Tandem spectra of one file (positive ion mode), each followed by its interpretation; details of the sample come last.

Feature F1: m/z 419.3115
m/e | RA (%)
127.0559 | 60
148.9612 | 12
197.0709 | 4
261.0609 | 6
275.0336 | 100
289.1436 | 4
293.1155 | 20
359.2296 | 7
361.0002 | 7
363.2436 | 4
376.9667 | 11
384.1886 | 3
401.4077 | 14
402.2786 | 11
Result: Tentative composition C26H43O4+. This scan alone may not settle the call. Much of the strong signal is not assigned to this ion. Retention 5299 s.

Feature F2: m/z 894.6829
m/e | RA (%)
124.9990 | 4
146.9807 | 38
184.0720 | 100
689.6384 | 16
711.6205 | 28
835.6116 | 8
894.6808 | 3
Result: Probably PC 44:4, C52H96NO8P, as [M+H]+. This scan alone may not settle the call. Retention 5300 s.
Annotated peaks: m/z 184.0720 C5H15NO4P+; m/z 689.6384 C45H85O4+; m/z 894.6808 C52H97NO8P+ precursor

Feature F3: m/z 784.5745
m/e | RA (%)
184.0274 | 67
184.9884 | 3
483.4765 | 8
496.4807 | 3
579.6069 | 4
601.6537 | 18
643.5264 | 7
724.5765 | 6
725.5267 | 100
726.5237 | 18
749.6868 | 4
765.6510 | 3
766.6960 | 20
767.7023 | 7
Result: Tentatively the lipid PE 37:0 (C42H84NO8P, [M+Na]+). This ion alone may not settle the call. Retention 5307 s.
Annotated peaks: m/z 643.5264 C41H71O5+

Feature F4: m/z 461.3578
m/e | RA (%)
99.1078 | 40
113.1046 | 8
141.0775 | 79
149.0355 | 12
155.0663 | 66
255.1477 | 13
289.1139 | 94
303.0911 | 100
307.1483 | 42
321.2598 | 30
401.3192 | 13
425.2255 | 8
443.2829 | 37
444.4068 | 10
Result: Tentative composition C29H49O4+. This scan alone may not settle the call. Much of the strong signal is not assigned to this ion. Retention 5313 s.

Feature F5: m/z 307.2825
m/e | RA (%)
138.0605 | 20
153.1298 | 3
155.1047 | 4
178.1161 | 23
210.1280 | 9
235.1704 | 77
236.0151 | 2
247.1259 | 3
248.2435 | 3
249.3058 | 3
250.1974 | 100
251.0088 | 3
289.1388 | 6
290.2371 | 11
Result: The ion is C18H35N4+. This scan alone may not settle the call. Much of the strong signal is not assigned to this ion. Retention 5314 s.

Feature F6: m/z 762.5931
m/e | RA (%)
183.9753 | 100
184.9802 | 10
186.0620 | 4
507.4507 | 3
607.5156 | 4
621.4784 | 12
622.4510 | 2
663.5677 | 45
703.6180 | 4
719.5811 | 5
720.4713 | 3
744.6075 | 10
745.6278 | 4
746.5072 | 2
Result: Tentative composition C42H85NO8P+. Retention 5316 s.
Annotated peaks: m/z 663.5677 C41H78NO3P+•

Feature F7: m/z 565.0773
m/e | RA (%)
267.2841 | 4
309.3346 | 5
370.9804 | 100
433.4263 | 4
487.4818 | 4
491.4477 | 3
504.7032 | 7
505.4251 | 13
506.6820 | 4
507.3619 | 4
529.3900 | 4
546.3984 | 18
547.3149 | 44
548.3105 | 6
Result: Tentative composition C16H27N2O16P2+. Retention 5328 s.

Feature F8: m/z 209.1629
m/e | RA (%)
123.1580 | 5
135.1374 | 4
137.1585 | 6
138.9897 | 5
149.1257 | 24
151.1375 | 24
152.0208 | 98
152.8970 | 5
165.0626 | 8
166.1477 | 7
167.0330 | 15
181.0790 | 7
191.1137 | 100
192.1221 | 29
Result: The ion is C12H21N2O+. This scan alone may not settle the call. Much of the strong signal is not assigned to this ion. Retention 5330 s.

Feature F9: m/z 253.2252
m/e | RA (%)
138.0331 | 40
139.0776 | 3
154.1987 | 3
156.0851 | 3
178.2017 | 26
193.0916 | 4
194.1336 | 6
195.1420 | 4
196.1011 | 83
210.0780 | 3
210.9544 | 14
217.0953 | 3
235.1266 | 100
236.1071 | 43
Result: The ion is C15H29N2O+. This scan alone may not settle the call. Much of the strong signal is not assigned to this ion. Retention 5333 s.

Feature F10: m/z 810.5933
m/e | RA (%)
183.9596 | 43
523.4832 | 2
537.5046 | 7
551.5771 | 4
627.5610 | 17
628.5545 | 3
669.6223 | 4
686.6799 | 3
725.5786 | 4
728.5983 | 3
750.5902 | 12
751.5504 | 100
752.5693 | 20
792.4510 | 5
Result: Tentative composition C46H85NO8P+. Retention 5341 s.

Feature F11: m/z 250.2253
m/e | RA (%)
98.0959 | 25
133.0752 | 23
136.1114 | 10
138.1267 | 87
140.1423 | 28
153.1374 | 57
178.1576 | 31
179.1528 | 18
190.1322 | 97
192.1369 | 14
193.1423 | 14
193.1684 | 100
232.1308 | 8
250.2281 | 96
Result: By mass alone: 153.1374 C9H17N2+, 140.1423 C9H18N+, 138.1267 C9H16N+, 136.1114 C9H14N+, 98.0959 C6H12N+. No formula scored well. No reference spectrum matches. Retention 5341 s.

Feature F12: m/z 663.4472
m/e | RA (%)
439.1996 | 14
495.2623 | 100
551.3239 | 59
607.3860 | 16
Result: Likely Tris(2,4-di-tert-butylphenyl)phosphate, CC(C)(C)c1ccc(OP(=O)(Oc2ccc(C(C)(C)C)cc2C(C)(C)C)Oc2ccc(C(C)(C)C)cc2C(C)(C)C)c(C(C)(C)C)c1 or a close isomer (C42H63O4P, [M+H]+). Likely class: Organic phosphoric acids and derivatives. Retention 5345 s.
Annotated peaks: m/z 439.1996 C26H32O4P+; m/z 495.2623 C30H40O4P+; m/z 551.3239 C34H48O4P+; m/z 607.3860 C38H56O4P+ loss of C4H8
Possible structures for C42H63O4P [M+H]+ (probability): Tris(2,4-di-tert-butylphenyl)phosphate, CC(C)(C)c1ccc(OP(=O)(Oc2ccc(C(C)(C)C)cc2C(C)(C)C)Oc2ccc(C(C)(C)C)cc2C(C)(C)C)c(C(C)(C)C)c1 40%; tris(3,5-ditert-butylphenyl) phosphate, CC(C)(C)c1cc(OP(=O)(Oc2cc(C(C)(C)C)cc(C(C)(C)C)c2)Oc2cc(C(C)(C)C)cc(C(C)(C)C)c2)cc(C(C)(C)C)c1 4%; something else 56%

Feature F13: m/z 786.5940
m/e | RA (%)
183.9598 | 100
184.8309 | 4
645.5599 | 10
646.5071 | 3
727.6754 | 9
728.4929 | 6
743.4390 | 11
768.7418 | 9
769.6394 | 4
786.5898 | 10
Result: Tentative composition C44H85NO8P+. Much of the strong signal is not assigned to this ion. Retention 5352 s.

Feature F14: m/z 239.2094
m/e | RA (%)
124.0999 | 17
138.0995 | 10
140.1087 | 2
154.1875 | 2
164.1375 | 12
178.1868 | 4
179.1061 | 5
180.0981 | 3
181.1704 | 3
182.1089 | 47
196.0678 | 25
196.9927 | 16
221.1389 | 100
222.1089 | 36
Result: The ion is C14H27N2O+. This scan alone may not settle the call. Much of the strong signal is not assigned to this ion. Retention 5354 s.

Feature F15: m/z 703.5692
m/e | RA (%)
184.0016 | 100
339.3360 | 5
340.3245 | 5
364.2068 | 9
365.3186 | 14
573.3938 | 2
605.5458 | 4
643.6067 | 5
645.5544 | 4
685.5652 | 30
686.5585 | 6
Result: Tentative composition C39H80N2O6P+. Retention 5358 s.

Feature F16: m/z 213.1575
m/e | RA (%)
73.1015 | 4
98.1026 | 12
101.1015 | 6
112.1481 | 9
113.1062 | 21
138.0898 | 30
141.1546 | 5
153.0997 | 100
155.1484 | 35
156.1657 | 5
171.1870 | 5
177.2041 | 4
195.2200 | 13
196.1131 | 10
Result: The ion is C11H21N2O2+. This scan alone may not settle the call. Much of the strong signal is not assigned to this ion. Retention 5361 s.

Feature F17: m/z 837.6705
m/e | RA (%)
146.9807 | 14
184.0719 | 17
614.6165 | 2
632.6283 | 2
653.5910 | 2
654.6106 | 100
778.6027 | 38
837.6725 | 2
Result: Probably SM 42:1;O2, C47H95N2O6P, as [M+Na]+. Retention 5362 s.
Annotated peaks: m/z 146.9807 C2H5NaO4P+; m/z 654.6106 C42H81NNaO2+; m/z 778.6027 C44H86NNaO6P+ loss of C3H9N; m/z 837.6725 C47H95N2NaO6P+ precursor

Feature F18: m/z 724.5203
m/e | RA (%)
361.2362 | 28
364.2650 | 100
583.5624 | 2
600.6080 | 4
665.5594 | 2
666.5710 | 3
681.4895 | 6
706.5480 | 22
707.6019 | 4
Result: Tentative composition C41H75NO7P+. Retention 5366 s.

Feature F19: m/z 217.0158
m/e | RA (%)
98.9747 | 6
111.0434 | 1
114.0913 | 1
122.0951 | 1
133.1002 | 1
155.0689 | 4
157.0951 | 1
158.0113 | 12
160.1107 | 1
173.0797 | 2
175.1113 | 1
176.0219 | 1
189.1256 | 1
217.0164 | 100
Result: By mass alone: 111.0434 C6H7O2+. No formula scored well. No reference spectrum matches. Retention 5366 s.

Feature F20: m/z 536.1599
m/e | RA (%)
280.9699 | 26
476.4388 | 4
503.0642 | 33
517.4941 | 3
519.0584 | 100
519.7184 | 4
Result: Likely siloxane background ion. This scan alone may not settle the call. Retention 5372 s.

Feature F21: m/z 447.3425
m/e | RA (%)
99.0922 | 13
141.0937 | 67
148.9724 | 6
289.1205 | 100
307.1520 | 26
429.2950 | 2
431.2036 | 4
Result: C28H47O4+; most likely C28H46O4 as [M+H]+. No structure assigned. Much of the strong signal is not assigned to this ion. Retention 5375 s.

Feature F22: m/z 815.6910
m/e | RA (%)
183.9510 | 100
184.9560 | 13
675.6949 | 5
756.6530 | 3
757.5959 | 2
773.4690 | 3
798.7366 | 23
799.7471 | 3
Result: Tentative composition C47H96N2O6P+. This ion alone may not settle the call. Much of the strong signal is not assigned to this ion. Retention 5377 s.

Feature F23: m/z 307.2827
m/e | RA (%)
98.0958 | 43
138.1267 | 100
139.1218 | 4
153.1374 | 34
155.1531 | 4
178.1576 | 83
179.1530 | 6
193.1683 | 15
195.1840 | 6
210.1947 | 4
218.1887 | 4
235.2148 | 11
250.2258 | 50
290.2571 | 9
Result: Tentatively CCC1CC(=NN=C2CC(C)(C)NC(C)(C)C2)CC(C)(C)N1 or a related isomer (C18H34N4, [M+H]+). Retention 5380 s.
Annotated peaks: m/z 98.0958 C6H12N+; m/z 138.1267 C9H16N+; m/z 153.1374 C9H17N2+; m/z 178.1576 C12H20N+; m/z 179.1530 C11H19N2+; m/z 193.1683 C12H21N2+; m/z 195.1840 C12H23N2+; m/z 210.1947 C12H24N3+ loss of C6H11N; m/z 218.1887 C15H24N+ loss of C3H11N3; m/z 235.2148 C15H27N2+ loss of C3H8N2; m/z 250.2258 C15H28N3+ loss of C3H7N; m/z 290.2571 C18H32N3+ loss of NH3
Possible structures for C18H34N4 [M+H]+ (probability): CC1(C)CC(=NN=C2CC(C)(C)NC(C)(C)C2)CC(C)(C)N1 22%; CCC1CC(=NN=C2CC(C)(C)NC(C)(C)C2)CC(C)(C)N1 9%; something else 69%

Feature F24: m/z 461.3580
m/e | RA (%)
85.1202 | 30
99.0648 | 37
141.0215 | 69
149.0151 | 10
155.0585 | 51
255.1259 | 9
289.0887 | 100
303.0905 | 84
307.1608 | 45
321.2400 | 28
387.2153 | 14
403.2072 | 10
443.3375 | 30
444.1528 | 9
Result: Tentative composition C29H49O4+. This scan alone may not settle the call. Much of the strong signal is not assigned to this ion. Retention 5381 s.

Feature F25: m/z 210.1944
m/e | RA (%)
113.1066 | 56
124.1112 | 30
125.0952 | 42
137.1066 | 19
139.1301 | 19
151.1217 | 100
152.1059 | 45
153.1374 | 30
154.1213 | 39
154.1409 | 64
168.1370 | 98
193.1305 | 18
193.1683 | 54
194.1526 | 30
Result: The ion is C12H24N3+. This scan alone may not settle the call. Retention 5382 s.

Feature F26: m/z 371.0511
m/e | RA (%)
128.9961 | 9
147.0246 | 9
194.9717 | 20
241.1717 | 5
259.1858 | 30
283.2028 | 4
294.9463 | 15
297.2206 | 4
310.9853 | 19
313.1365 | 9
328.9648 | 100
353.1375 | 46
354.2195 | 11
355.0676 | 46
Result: Likely metal adduct ion. This scan alone may not settle the call. Retention 5383 s.

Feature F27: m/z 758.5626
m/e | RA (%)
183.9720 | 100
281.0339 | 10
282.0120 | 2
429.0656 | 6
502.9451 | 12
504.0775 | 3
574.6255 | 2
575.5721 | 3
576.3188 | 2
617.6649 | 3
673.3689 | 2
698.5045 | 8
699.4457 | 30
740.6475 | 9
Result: Tentative composition C42H81NO8P+. This scan alone may not settle the call. Much of the strong signal is not assigned to this ion. Retention 5385 s.

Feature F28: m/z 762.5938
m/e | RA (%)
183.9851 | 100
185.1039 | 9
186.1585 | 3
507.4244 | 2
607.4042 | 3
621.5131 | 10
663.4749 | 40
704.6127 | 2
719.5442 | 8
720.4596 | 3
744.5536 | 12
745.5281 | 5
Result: Tentative composition C42H85NO8P+. Much of the strong signal is not assigned to this ion. Retention 5388 s.

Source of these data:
Species: Mus musculus
Run details: strain: C57BL/6J; method: LC-MS/MS lipidomics, HSS T3 column, Velos Orbitrap, positive mode; material: lung
Project: Lipidomics reveals dramatic lipid compositional changes in the maturing postnatal lung
Keywords: lipidomics, metabolomics, lung, development, proteomics
